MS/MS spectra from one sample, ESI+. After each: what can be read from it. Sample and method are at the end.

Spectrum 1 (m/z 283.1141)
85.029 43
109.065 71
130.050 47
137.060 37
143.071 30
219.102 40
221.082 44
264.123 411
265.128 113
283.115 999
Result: Ion formula probably C12H20NaO6+. Another ion of the same compound would help confirm this. RT 2.2 min.

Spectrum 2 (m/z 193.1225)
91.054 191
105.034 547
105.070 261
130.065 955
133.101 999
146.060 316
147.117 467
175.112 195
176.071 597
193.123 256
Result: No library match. Formula: undetermined. Mass differences fit H2O to 175.112, CH2O2 to 147.117, C2H4O2 to 133.101. Small ions: 147.117 C11H15+, 133.101 C10H13+, 105.070 C8H9+, 91.054 C7H7+. Commonly read as 91.054 (benzyl or tropylium), though other structures fit. RT 2.2 min.

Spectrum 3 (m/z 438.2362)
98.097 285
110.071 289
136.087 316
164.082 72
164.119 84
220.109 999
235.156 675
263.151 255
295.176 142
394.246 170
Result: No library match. Formula: undetermined. Mass differences fit CO2 to 394.246, C8H13NO5 to 235.156. Small ions: 136.087 C7H10N3+, 110.071 C5H8N3+, 98.097 C6H12N+. Commonly read as 110.071 (histidine immonium), though other structures fit. RT 2.2 min.

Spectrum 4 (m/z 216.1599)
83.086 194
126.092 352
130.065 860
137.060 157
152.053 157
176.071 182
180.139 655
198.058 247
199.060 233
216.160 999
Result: Ion formula probably C11H22NO3+. This scan alone may not settle the call. RT 2.2 min.

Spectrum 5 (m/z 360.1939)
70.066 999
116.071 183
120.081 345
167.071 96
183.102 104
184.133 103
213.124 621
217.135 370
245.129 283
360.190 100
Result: Likely Phe-Pro-Pro, NC(Cc1ccccc1)C(=O)N1CCCC1C(=O)N1CCCC1C(=O)O or a close isomer (C19H25N3O4, [M+H]+). Likely class: Polypeptides. RT 2.2 min.
Fragment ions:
360.190: precursor
245.129: C14H17N2O2+
217.135: C13H17N2O+
213.124: C10H17N2O3+
184.133: C10H18NO2+
183.102: C10H15O3+
167.071: C9H11O3+
120.081: C8H10N+
116.071: C5H10NO2+
70.066: C4H8N+
Ranked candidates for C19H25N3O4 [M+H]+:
Phe-Pro-Pro, NC(Cc1ccccc1)C(=O)N1CCCC1C(=O)N1CCCC1C(=O)O 0.73
not listed 0.27

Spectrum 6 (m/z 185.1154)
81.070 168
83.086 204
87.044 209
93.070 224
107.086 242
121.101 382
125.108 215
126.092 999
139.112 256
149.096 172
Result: The ion is C10H17O3+. RT 2.2 min.
Fragment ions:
149.096: C10H13O+ (loss of 2 H2O)
139.112: C9H15O+ (loss of CH2O2)
121.101: C9H13+ (loss of CH2O2 + H2O)
107.086: C8H11+ (loss of C2H6O3)
93.070: C7H9+ (loss of C3H8O3)
87.044: C4H7O2+ (loss of C6H10O)
83.086: C6H11+
81.070: C6H9+

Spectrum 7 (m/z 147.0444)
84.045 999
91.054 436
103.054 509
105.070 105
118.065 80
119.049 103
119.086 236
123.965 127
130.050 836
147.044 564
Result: The ion is C9H7O2+. Much of the strong signal is not assigned to this ion. RT 2.2 min.

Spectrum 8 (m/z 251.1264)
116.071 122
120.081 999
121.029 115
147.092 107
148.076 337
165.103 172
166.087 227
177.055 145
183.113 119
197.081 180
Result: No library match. Formula: undetermined. Small ions: 147.092 C9H11N2+, 120.081 C8H10N+, 116.071 C5H10NO2+. Commonly read as 120.081 (phenylalanine immonium), though other structures fit. RT 2.2 min.

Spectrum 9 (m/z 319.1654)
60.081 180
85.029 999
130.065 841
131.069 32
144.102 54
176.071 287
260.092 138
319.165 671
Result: [M+H]+ of C17H22N2O4; best candidate, uncertain: C[N+](C)(C)CC(CC(=O)[O-])OC(=O)Cc1c[nH]c2ccccc12. Likely class: Indoles and derivatives. RT 2.2 min.
Fragment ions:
319.165: precursor
260.092: C14H14NO4+ (loss of C3H9N)
176.071: C10H10NO2+
144.102: C7H14NO2+
130.065: C9H8N+
85.029: C4H5O2+
60.081: C3H10N+
Ranked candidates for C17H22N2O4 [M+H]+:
C[N+](C)(C)CC(CC(=O)[O-])OC(=O)Cc1c[nH]c2ccccc12 0.63
not listed 0.37

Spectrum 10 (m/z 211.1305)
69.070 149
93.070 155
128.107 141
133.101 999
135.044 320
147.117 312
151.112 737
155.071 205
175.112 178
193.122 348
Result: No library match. Formula: undetermined. Small ions: 69.070 C5H9+. RT 2.3 min.

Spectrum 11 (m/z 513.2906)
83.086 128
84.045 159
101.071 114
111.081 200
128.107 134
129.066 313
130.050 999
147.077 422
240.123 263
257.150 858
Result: Ion formula probably C24H41N4O8+. RT 2.3 min.
Fragment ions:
257.150: C12H21N2O4+
240.123: C12H18NO4+
147.077: C5H11N2O3+
130.050: C5H8NO3+
129.066: C5H9N2O2+
128.107: C7H14NO+
111.081: C7H11O+
101.071: C4H9N2O+
84.045: C4H6NO+
83.086: C6H11+

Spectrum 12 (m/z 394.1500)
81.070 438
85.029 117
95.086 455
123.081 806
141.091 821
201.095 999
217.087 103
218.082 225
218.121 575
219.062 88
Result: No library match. Formula: undetermined. Small ions: 141.091 C8H13O2+, 123.081 C8H11O+, 95.086 C7H11+, 85.029 C4H5O2+, 81.070 C6H9+. RT 2.3 min.

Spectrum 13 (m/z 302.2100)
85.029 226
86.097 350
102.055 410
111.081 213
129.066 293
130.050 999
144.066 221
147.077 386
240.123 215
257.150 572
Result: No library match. Formula: undetermined. Small ions: 111.081 C7H11O+, 102.055 C4H8NO2+, 86.097 C5H12N+, 85.029 C4H5O2+. Commonly read as 86.097 (leucine or isoleucine immonium), though other structures fit. RT 2.3 min.

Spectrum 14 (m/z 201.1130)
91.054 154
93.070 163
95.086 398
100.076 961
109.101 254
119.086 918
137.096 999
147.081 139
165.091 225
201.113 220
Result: Ion C10H17O4+, likely [M+H]+ of C10H16O4; structure open. RT 2.3 min.
Fragment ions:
201.113: precursor
165.091: C10H13O2+ (loss of 2 H2O)
147.081: C10H11O+ (loss of 3 H2O)
137.096: C9H13O+ (loss of CH2O2 + H2O)
119.086: C9H11+ (loss of CH6O4)
109.101: C8H13+ (loss of C2H4O4)
95.086: C7H11+
93.070: C7H9+
91.054: C7H7+

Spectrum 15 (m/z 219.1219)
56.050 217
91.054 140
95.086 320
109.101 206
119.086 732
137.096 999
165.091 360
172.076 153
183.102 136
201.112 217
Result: Tentatively 4-hydroxydecanedioic acid, O=C(O)CCCCCC(O)CCC(=O)O or a related isomer (C10H18O5, [M+H]+). Likely class: Hydroxy acids and derivatives. RT 2.3 min.
Fragment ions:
201.112: C10H17O4+ (loss of H2O)
183.102: C10H15O3+ (loss of 2 H2O)
165.091: C10H13O2+ (loss of 3 H2O)
137.096: C9H13O+ (loss of CH6O4)
119.086: C9H11+
109.101: C8H13+
95.086: C7H11+
91.054: C7H7+
Ranked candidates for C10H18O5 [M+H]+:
Hydroxysebacic acid, O=C(O)CCCCCCC(O)CC(=O)O 0.30
4-hydroxydecanedioic acid, O=C(O)CCCCCC(O)CCC(=O)O 0.05
5-Hydroxysebacate, O=C(O)CCCCC(O)CCCC(=O)O 0.05
2-Hydroxydecanedioic acid, O=C(O)CCCCCCCC(O)C(=O)O 0.03
not listed 0.57

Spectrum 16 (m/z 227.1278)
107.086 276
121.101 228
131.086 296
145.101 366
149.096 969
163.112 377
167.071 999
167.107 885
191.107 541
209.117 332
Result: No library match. Formula: undetermined. Mass differences fit H2O to 209.117, 2 H2O to 191.107, C2H4O2 to 167.107, CH2O2 + H2O to 163.112. Small ions: 163.112 C11H15O+, 149.096 C10H13O+, 121.101 C9H13+, 107.086 C8H11+. RT 2.3 min.

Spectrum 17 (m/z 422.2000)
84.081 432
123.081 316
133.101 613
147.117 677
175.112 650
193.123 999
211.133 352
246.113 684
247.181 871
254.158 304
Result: Ion formula probably C18H32NO10+. RT 2.3 min.
Fragment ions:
211.133: C12H19O3+
193.123: C12H17O2+
175.112: C12H15O+
147.117: C11H15+
133.101: C10H13+
123.081: C8H11O+

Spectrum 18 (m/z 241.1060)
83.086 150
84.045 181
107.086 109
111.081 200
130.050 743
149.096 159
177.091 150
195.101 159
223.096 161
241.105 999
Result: Ion formula probably C10H18NaO5+. Another ion of the same compound would help confirm this. RT 2.3 min.

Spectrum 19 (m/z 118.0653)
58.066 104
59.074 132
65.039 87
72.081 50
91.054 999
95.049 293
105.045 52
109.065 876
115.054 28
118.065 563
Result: The ion is C8H8N+. RT 2.3 min.

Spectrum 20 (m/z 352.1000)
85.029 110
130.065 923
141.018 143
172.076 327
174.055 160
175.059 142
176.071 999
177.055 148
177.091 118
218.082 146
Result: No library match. Candidate ion formulas, none certain: C20H18NO3S+ 0.49; C14H19NNaO8+ 0.47. Small ions: 130.065 C9H8N+, 85.029 C4H5O2+. Commonly read as 130.065 (indole methylene), though other structures fit. RT 2.3 min.

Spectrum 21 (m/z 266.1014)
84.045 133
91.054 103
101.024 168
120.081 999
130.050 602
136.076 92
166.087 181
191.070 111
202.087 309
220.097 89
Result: Likely N-succinyl-phenylalanine, O=C(O)CCC(=O)NC(Cc1ccccc1)C(=O)O (C13H15NO5, [M+H]+). Likely class: Carboxylic acids and derivatives. RT 2.3 min.
Fragment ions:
220.097: C12H14NO3+ (loss of CH2O2)
202.087: C12H12NO2+ (loss of CH2O2 + H2O)
191.070: C11H11O3+ (loss of C2H5NO2)
166.087: C9H12NO2+
136.076: C8H10NO+
130.050: C5H8NO3+
120.081: C8H10N+ phenylalanine immonium
101.024: C4H5O3+
91.054: C7H7+ benzyl/tropylium
84.045: C4H6NO+
Ranked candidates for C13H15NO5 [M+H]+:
N-succinyl-phenylalanine, O=C(O)CCC(=O)NC(Cc1ccccc1)C(=O)O 0.71
not listed 0.29

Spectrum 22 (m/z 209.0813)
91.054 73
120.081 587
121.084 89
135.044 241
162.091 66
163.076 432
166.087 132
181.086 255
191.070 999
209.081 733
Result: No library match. Formula: undetermined. Mass differences fit H2O to 191.070, CO to 181.086, CH2O2 to 163.076. Small ions: 91.054 C7H7+. RT 2.3 min.

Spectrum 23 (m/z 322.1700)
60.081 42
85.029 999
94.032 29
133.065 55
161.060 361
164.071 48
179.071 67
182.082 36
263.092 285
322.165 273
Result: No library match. Candidate ion formulas, none certain: C14H28NO5S+ 0.34. Small ions: 85.029 C4H5O2+. Commonly read as 85.029 (the acylcarnitine marker), though other structures fit. RT 2.4 min.

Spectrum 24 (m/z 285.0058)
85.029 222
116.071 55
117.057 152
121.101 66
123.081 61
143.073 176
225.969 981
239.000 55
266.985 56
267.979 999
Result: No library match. Formula: undetermined. Mass differences fit NH3 to 267.979. Small ions: 85.029 C4H5O2+. RT 2.4 min.

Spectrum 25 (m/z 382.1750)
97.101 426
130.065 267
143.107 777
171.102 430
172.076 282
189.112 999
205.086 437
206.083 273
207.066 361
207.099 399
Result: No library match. Formula: undetermined. Small ions: 171.102 C9H15O3+, 143.107 C8H15O2+, 130.065 C9H8N+, 97.101 C7H13+. Commonly read as 130.065 (indole methylene), though other structures fit. RT 2.4 min.

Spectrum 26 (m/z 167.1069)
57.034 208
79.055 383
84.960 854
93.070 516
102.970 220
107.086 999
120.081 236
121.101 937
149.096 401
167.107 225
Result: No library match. Formula: undetermined. Mass differences fit H2O to 149.096, CH2O2 to 121.101, C2H4O2 to 107.086. Small ions: 149.096 C10H13O+, 121.101 C9H13+, 120.081 C8H10N+, 107.086 C8H11+, 93.070 C7H9+, 79.055 C6H7+, 57.034 C3H5O+. Commonly read as 120.081 (phenylalanine immonium), though other structures fit. RT 2.4 min.

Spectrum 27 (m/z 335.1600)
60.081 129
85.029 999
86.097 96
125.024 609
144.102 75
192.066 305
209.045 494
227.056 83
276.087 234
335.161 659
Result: Ion C17H23N2O5+, likely [M+H]+ of C17H22N2O5; structure open. RT 2.4 min.
Fragment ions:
335.161: precursor
276.087: C14H14NO5+ (loss of C3H9N)
209.045: C10H9O5+
192.066: C10H10NO3+
144.102: C7H14NO2+
125.024: C6H5O3+
86.097: C5H12N+
85.029: C4H5O2+
60.081: C3H10N+

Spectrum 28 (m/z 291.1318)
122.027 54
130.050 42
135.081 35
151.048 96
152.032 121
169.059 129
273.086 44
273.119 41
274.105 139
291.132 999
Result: Ion C13H20N2NaO4+, likely [M+Na]+ of C13H20N2O4; structure open. RT 2.4 min.
Fragment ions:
291.132: precursor
274.105: C13H17NNaO4+ (loss of NH3)
169.059: C5H10N2NaO3+
152.032: C5H7NNaO3+
151.048: C5H8N2NaO2+
135.081: C9H11O+
130.050: C5H8NO3+

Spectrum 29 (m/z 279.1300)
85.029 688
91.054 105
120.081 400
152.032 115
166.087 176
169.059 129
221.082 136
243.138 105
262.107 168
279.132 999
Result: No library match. Candidate ion formulas, none certain: C9H19N4O6+ 0.89. The first would be C9H18N4O6 as [M+H]+. Under C9H19N4O6+: main product ions: 120.081 C8H10N+, 91.054 C7H7+, 85.029 C4H5O2+. RT 2.4 min.

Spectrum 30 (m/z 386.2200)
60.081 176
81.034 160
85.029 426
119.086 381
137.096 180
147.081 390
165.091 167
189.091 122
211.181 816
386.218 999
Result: Ion C19H32NO7+, likely [M+H]+ of C19H31NO7; structure open. Likely class: Fatty Acyls. RT 2.4 min.
Fragment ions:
386.218: precursor
189.091: C12H13O2+
165.091: C10H13O2+
147.081: C10H11O+
137.096: C9H13O+
119.086: C9H11+
85.029: C4H5O2+
81.034: C5H5O+
60.081: C3H10N+

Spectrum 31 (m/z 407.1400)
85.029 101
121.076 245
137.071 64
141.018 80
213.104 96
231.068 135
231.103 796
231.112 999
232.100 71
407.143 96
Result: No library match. Formula: undetermined. Small ions: 121.076 C7H9N2+, 85.029 C4H5O2+. RT 2.4 min.

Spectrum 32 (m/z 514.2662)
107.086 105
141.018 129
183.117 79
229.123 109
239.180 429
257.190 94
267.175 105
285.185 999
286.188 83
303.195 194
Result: Ion C25H40NO10+, likely [M+NH4]+ of C25H36O10; structure open. RT 2.4 min.
Fragment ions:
303.195: C19H27O3+
285.185: C19H25O2+
267.175: C19H23O+
257.190: C18H25O+
239.180: C18H23+
229.123: C15H17O2+
183.117: C14H15+
141.018: C6H5O4+
107.086: C8H11+

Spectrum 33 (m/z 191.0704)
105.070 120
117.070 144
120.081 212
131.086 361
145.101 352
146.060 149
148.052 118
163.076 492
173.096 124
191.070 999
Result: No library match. Formula: undetermined. Mass differences fit CO to 163.076, C2H2O3 to 117.070, C3H2O3 to 105.070. Small ions: 131.086 C10H11+, 117.070 C9H9+, 105.070 C8H9+. RT 2.5 min.

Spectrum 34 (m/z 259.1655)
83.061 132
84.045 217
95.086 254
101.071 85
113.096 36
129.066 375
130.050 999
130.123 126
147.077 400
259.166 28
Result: Tentatively 4-methylhexanoylglutamine, CCC(C)CCC(=O)NC(CCC(N)=O)C(=O)O or a related isomer (C12H22N2O4, [M+H]+). Likely class: Carboxylic acids and derivatives. RT 2.5 min.
Fragment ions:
259.166: precursor
147.077: C5H11N2O3+
130.123: C7H16NO+
130.050: C5H8NO3+
129.066: C5H9N2O2+
101.071: C4H9N2O+
95.086: C7H11+
84.045: C4H6NO+
83.061: C4H7N2+
Ranked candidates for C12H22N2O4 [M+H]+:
Gln-C7:0, CCCCCCC(=O)NC(CCC(N)=O)C(=O)O 0.30
4-methylhexanoylglutamine, CCC(C)CCC(=O)NC(CCC(N)=O)C(=O)O 0.14
CC(C)CCCC(=O)NC(CCC(N)=O)C(=O)O (in silico) 0.04
not listed 0.52

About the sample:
Species: Homo sapiens
Instrument: Q Exactive
This injection: method: C18 positive ESI, Q Exactive; material: urine; extract: methanol; clinical group: healthy
Project: Amerindians UrbanizationGradient
Accession: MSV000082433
